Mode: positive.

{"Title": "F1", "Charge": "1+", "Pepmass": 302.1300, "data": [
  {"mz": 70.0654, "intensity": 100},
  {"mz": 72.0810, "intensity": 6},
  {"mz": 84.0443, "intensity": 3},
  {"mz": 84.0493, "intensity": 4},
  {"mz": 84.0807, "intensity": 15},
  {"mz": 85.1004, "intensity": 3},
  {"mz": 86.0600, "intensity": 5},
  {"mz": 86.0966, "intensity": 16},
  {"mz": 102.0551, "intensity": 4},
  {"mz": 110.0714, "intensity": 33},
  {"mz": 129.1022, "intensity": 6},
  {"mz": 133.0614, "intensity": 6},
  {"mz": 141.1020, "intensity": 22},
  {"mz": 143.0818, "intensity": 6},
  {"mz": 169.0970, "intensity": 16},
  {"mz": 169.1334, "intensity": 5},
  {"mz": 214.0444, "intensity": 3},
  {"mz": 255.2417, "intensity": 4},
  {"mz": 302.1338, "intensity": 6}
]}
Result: Fragments with one fitting formula: 169.1334 C9H17N2O+, 169.0970 C8H13N2O2+, 143.0818 C6H11N2O2+, 129.1022 C6H13N2O+, 110.0714 C5H8N3+, 86.0966 C5H12N+, 86.0600 C4H8NO+, 84.0807 C5H10N+, 72.0810 C4H10N+, 70.0654 C4H8N+. Possible markers: 110.0714 (histidine immonium), 86.0966 (leucine or isoleucine immonium), 84.0807 (lysine or pipecolate immonium). No formula scored well. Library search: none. Retention time: 0.4 min.

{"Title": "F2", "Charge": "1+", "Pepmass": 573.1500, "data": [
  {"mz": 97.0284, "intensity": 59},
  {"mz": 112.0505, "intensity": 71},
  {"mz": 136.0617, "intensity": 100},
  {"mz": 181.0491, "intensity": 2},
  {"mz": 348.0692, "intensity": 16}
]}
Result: Fragments with one fitting formula: 136.0617 C5H6N5+, 112.0505 C4H6N3O+, 97.0284 C5H5O2+. Possible markers: 136.0617 (protonated adenine). No formula scored well. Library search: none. Retention time: 0.4 min.

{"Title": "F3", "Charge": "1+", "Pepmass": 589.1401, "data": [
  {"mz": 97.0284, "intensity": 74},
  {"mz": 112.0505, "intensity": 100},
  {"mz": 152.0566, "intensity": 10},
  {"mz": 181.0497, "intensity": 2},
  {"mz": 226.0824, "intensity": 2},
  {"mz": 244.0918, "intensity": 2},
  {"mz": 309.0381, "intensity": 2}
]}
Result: Tentatively Nc1ccn(C2OC(COP(=O)(O)OC3C(CO)OC(n4cnc5c(=O)[nH]c(N)nc54)C3O)C(O)C2O)c(=O)n1 or a related isomer (C19H25N8O12P, [M+H]+). Estimated probability 0.52. Retention time: 0.4 min.
Annotated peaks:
- 97.0284 C5H5O2+
- 112.0505 C4H6N3O+
- 152.0566 C5H6N5O+
Structure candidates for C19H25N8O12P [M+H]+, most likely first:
- Nc1ccn(C2OC(COP(=O)(O)OC3C(CO)OC(n4cnc5c(=O)[nH]c(N)nc54)C3O)C(O)C2O)c(=O)n1 16%
- Nc1ccn(C2OC(CO)C(OP(=O)(O)OCC3OC(n4cnc5c(=O)[nH]c(N)nc54)C(O)C3O)C2O)c(=O)n1 6%
- N=c1ccn(C2OC(CO)C(O)C2OP(=O)(O)OCC2OC(n3cnc4c(O)nc(=N)[nH]c43)C(O)C2O)c(O)n1 3%
- none of these 75%

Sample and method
Source: Mus musculus
MS platform: Q Exactive
Study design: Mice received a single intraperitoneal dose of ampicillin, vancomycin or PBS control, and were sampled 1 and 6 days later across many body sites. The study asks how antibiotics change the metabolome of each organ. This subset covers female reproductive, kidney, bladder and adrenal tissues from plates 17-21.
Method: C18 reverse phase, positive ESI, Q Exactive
Material: kidney
Sex: female
Extract: methanol-water (1:1)
Title: ABX 3D Mouse Plates 17-21
